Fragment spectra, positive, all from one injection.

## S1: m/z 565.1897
63.7804 21
100.6966 26
203.0521 108 C6H12NaO6+
385.1256 159 C19H22NaO7+
565.1885 999 C25H34NaO13+ precursor
Ion formula probably C25H34NaO13+. This scan alone may not settle the call. Retention time: 124 s.

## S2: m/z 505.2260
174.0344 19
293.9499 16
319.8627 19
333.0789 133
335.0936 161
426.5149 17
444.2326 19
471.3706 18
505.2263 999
Ion formula probably C21H38NaO12+. Retention time: 125 s.

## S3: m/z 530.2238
69.0342 137 C4H5O+
85.0289 191 C4H5O2+
97.0289 105 C5H5O2+
109.0287 252 C6H5O2+
121.0649 999 C8H9O+
127.0389 444
129.0544 135 C6H9O3+
138.0912 289 C8H12NO+
145.0496 137 C6H9O4+
187.0601 522 C8H11O5+
205.0711 191 C8H13O6+
326.1602 206 C16H24NO6+
335.2633 73
335.3038 182
Ion C24H36NO12+, likely [M+H]+ of C24H35NO12; structure open. Retention time: 196 s.

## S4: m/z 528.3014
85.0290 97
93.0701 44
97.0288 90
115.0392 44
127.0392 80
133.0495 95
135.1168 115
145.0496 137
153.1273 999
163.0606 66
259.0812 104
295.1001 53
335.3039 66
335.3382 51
Candidate ion formulas, none certain: C23H46NO12+, score 0.82. Top candidate: [M+NH4]+ of C23H42O12. Assuming C23H46NO12+: fragments: 259.0812 C11H15O7+, 163.0606 C6H11O5+, 153.1273 C10H17O+, 145.0496 C6H9O4+, 135.1168 C10H15+, 133.0495 C5H9O4+, 115.0392 C5H7O3+, 97.0288 C5H5O2+, 93.0701 C7H9+, 85.0290 C4H5O2+. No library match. Retention time: 209 s.

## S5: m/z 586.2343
85.0291 81 C4H5O2+
107.0495 201 C7H7O+
121.0647 48 C8H9O+
127.0390 86
145.0496 191 C6H9O4+
149.0596 341 C9H9O2+
153.0541 37
167.0702 999 C9H11O3+
209.0806 51 C11H13O4+
249.1121 165 C14H17O4+
279.0855 76 C14H15O6+
297.0966 96 C14H17O7+
554.1583 209
577.1344 42
[M+NH4]+ of C23H36O16; a weak lead is CC(=O)OC1(C)CC(OC2OC(CO)C(O)C(O)C2O)C2(O)C=COC(OC3OC(CO)C(O)C(O)C3O)C12 or something close to it. Retention time: 224 s.
Chance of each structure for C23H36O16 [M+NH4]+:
- CC(=O)OC1(C)CC(O)C2(O)C=COC(OC3OC(COC4OC(CO)C(O)C(O)C4O)C(O)C(O)C3O)C12 (in silico), p=0.08
- CC(=O)OC1(C)CC(OC2OC(CO)C(O)C(O)C2O)C2(O)C=COC(OC3OC(CO)C(O)C(O)C3O)C12, p=0.08
- not listed, p=0.84

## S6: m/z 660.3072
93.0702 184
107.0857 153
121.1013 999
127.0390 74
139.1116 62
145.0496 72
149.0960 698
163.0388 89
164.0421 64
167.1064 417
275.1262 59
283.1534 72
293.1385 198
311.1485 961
Fragments with one fitting formula: 121.1013 C9H13+, 107.0857 C8H11+, 93.0702 C7H9+. No formula scored well. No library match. Retention time: 224 s.

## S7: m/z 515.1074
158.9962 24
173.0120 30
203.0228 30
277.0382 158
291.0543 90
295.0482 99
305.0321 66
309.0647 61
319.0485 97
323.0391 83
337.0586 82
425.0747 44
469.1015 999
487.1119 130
Mass differences fit CO to 487.1119, CH2O2 to 469.1015. Candidate ion formulas, none certain: C19H23N4O11S+, score 0.45. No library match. Retention time: 229 s.

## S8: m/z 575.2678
203.0524 55 C6H12NaO6+
339.1414 185 C15H24NaO7+
395.2039 257 C19H32NaO7+
575.2681 999 C25H44NaO13+ precursor
Ion formula probably C25H44NaO13+. Another ion of the same compound would help confirm this. Retention time: 235 s.

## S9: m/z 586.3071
81.0704 101 C6H9+
95.0860 38
109.0286 44 C6H5O2+
123.1169 445 C9H15+
127.0390 113
141.1271 39
151.1116 161 C10H15O+
169.1222 859 C10H17O2+
187.1328 441 C10H19O3+
229.1434 36
277.1434 78 C16H21O4+
295.1537 228 C16H23O5+
313.1644 145 C16H25O6+
331.1747 999 C16H27O7+
Ion formula probably C25H48NO14+. Another ion of the same compound would help confirm this. Retention time: 265 s.

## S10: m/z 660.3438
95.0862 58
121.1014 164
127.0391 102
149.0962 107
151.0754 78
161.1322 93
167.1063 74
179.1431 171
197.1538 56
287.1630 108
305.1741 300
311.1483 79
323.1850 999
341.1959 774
Candidate ion formulas, none certain: C28H54NO16+, score 0.60. Top candidate: [M+NH4]+ of C28H50O16. Assuming C28H54NO16+: peaks explained: 341.1959 C18H29O6+, 323.1850 C18H27O5+, 311.1483 C16H23O6+, 305.1741 C18H25O4+, 197.1538 C12H21O2+, 179.1431 C12H19O+, 167.1063 C10H15O2+, 161.1322 C12H17+, 151.0754 C9H11O2+, 149.0962 C10H13O+, 121.1014 C9H13+, 95.0862 C7H11+. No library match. Retention time: 276 s.

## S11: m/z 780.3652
81.0704 64 C6H9+
97.0288 390 C5H5O2+
115.0391 120 C5H7O3+
123.1169 351 C9H15+
169.1221 168 C10H17O2+
187.1327 88 C10H19O3+
201.1285 53 C14H17O+
219.1383 53 C14H19O2+
237.1480 63 C14H21O3+
247.1328 60 C15H19O3+
265.1434 213 C15H21O4+
283.1544 73 C15H23O5+
301.1642 999 C15H25O6+
445.2060 79 C21H33O10+
Ion formula probably C35H58NO18+. Another ion of the same compound would help confirm this. Retention time: 283 s.

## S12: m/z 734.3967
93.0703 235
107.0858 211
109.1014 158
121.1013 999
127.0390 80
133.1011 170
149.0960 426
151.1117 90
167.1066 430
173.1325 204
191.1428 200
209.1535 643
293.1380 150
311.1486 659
Candidate ion formulas, none certain: C35H60NO15+, score 0.71. Top candidate: [M+NH4]+ of C35H56O15. Assuming C35H60NO15+: assigned ions: 311.1486 C16H23O6+, 293.1380 C16H21O5+, 209.1535 C13H21O2+, 191.1428 C13H19O+, 173.1325 C13H17+, 167.1066 C10H15O2+, 151.1117 C10H15O+, 149.0960 C10H13O+, 133.1011 C10H13+, 121.1013 C9H13+, 109.1014 C8H13+, 107.0858 C8H11+, 93.0703 C7H9+. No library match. Retention time: 291 s.

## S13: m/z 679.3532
93.0702 277 C7H9+
107.0858 230 C8H11+
109.0286 45 C6H5O2+
119.0857 50 C9H11+
121.1013 999 C9H13+
127.0390 99
135.1168 80 C10H15+
139.1115 53 C9H15O+
149.0961 460 C10H13O+
153.1273 435 C10H17O+
167.1065 426 C10H15O2+
191.1065 61 C12H15O2+
293.1383 211 C16H21O5+
311.1485 824 C16H23O6+
Ion formula probably C32H55O15+. Retention time: 294 s.

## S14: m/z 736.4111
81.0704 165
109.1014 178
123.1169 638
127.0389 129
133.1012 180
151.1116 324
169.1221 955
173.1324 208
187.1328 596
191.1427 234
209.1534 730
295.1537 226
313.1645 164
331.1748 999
Candidate ion formulas, none certain: C35H62NO15+, score 0.71. Top candidate: [M+NH4]+ of C35H58O15. Assuming C35H62NO15+: fragment formulas: 331.1748 C16H27O7+, 313.1645 C16H25O6+, 295.1537 C16H23O5+, 209.1534 C13H21O2+, 191.1427 C13H19O+, 187.1328 C10H19O3+, 173.1324 C13H17+, 169.1221 C10H17O2+, 151.1116 C10H15O+, 133.1012 C10H13+, 123.1169 C9H15+, 109.1014 C8H13+, 81.0704 C6H9+. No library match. Retention time: 298 s.

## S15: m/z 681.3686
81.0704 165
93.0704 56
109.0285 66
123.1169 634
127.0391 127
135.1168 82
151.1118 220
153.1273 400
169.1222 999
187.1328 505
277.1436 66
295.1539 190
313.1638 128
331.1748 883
Candidate ion formulas, none certain: C32H57O15+, score 0.78. Top candidate: [M+H]+ of C32H56O15. Assuming C32H57O15+: fragments: 331.1748 C16H27O7+, 313.1638 C16H25O6+, 295.1539 C16H23O5+, 277.1436 C16H21O4+, 187.1328 C10H19O3+, 169.1222 C10H17O2+, 153.1273 C10H17O+, 151.1118 C10H15O+, 135.1168 C10H15+, 123.1169 C9H15+, 109.0285 C6H5O2+, 93.0704 C7H9+, 81.0704 C6H9+. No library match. Retention time: 300 s.

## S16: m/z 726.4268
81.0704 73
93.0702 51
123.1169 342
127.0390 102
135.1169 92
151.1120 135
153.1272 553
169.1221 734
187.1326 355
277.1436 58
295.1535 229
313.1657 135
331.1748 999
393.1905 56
Candidate ion formulas, none certain: C34H64NO15+, score 0.71. Top candidate: [M+NH4]+ of C34H60O15. Assuming C34H64NO15+: main product ions: 393.1905 C21H29O7+, 331.1748 C16H27O7+, 313.1657 C16H25O6+, 295.1535 C16H23O5+, 277.1436 C16H21O4+, 187.1326 C10H19O3+, 169.1221 C10H17O2+, 153.1272 C10H17O+, 151.1120 C10H15O+, 135.1169 C10H15+, 123.1169 C9H15+, 93.0702 C7H9+, 81.0704 C6H9+. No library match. Retention time: 301 s.

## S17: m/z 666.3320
81.0704 218 C6H9+
85.0289 517 C4H5O2+
95.0859 333 C7H11+
97.0288 226 C5H5O2+
105.0185 964 C3H5O4+
107.0858 319 C8H11+
109.0286 295 C6H5O2+
109.1014 325 C8H13+
127.0390 999
145.0494 485 C6H9O4+
147.1167 401 C11H15+
203.1793 673 C15H23+
231.0498 536 C9H11O7+
249.0601 199 C9H13O8+
Ion C30H52NO15+, likely [M+NH4]+ of C30H48O15; structure open. This scan alone may not settle the call. Retention time: 324 s.

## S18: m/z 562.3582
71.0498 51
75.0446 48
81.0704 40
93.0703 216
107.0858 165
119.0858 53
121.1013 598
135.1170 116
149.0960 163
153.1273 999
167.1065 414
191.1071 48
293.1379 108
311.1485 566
Candidate ion formulas, none certain: C28H52NO10+, score 0.70. Assuming C28H52NO10+: fragments: 293.1379 C16H21O5+, 191.1071 C12H15O2+, 167.1065 C10H15O2+, 153.1273 C10H17O+, 149.0960 C10H13O+, 135.1170 C10H15+, 121.1013 C9H13+, 119.0858 C9H11+, 107.0858 C8H11+, 93.0703 C7H9+, 81.0704 C6H9+, 75.0446 C3H7O2+, 71.0498 C4H7O+. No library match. Retention time: 331 s.

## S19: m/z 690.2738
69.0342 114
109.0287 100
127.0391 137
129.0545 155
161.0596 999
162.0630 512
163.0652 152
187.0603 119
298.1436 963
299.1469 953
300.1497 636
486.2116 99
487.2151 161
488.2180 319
Fragments with one fitting formula: 109.0287 C6H5O2+, 69.0342 C4H5O+. No formula scored well. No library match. Retention time: 355 s.

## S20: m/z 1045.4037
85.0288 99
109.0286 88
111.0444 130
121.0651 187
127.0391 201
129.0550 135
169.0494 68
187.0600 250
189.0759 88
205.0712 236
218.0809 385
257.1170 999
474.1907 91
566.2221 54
Fragments with one fitting formula: 129.0550 C6H9O3+, 121.0651 C8H9O+, 111.0444 C6H7O2+, 109.0286 C6H5O2+, 85.0288 C4H5O2+. No formula scored well. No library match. Retention time: 373 s.

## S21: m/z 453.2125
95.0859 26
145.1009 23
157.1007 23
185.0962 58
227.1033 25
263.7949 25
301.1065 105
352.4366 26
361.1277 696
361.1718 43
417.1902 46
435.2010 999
Candidate ion formulas, none certain: C22H28F3N4O3+, score 0.11. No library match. Retention time: 379 s.

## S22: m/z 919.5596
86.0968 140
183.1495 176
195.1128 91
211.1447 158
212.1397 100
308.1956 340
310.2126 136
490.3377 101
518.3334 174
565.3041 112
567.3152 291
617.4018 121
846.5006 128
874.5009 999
Mass differences fit C2H7N to 874.5009. Fragments with one fitting formula: 86.0968 C5H12N+. No formula scored well. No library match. Retention time: 382 s.

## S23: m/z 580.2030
59.9577 49
75.9010 51
133.0655 66 C9H9O+
161.0597 666 C10H9O2+
193.0858 999 C11H13O3+
213.1486 48 C12H21O3+
229.1432 107 C12H21O4+
272.0651 74
283.3195 56
373.2354 53
387.3107 52
Ion formula probably C27H34NO13+. Retention time: 386 s.

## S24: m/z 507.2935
82.9121 22
201.0375 32 C6H10NaO6+
201.0584 18
203.0537 25 C6H12NaO6+
243.0475 35 C8H12NaO7+
245.0631 39 C8H14NaO7+
259.1665 50 C15H24NaO2+
287.0376 67
289.0525 139
327.2297 99 C20H32NaO2+
329.2460 214 C20H34NaO2+
421.2183 43
463.2294 192 C23H36NaO8+ (C3H8 lost)
507.2932 999 C26H44NaO8+ precursor
Ion C26H44NaO8+, likely [M+Na]+ of C26H44O8; structure open. Retention time: 390 s.

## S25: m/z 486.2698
81.0705 102 C6H9+
93.0704 205 C7H9+
95.0859 624 C7H11+
105.0700 349 C8H9+
107.0860 261 C8H11+
109.1014 472 C8H13+
119.0857 876 C9H11+
123.1170 162 C9H15+
133.1012 335 C10H13+
135.1168 89 C10H15+
147.1169 422 C11H15+
161.1324 999 C12H17+
175.1480 294 C13H19+
203.1792 410 C15H23+
Ion C24H40NO9+, likely [M+NH4]+ of C24H36O9; structure open. Retention time: 421 s.

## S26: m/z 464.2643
105.0058 61
197.0827 54
255.2873 58
288.0583 143
327.1222 160
342.0017 60
370.2094 62
398.1627 56
401.1953 999 C23H29O6+ (C2H9NO lost)
419.2092 96 C23H31O7+ (C2H7N lost)
Ion formula probably C25H38NO7+. Retention time: 425 s.

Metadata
Source: Teucrium scorodonia
Instrument: Orbitrap Fusion
Setting: botanical garden, adult live plants
Material: leaf
Study: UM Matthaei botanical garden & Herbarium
Tags: Plant peptides
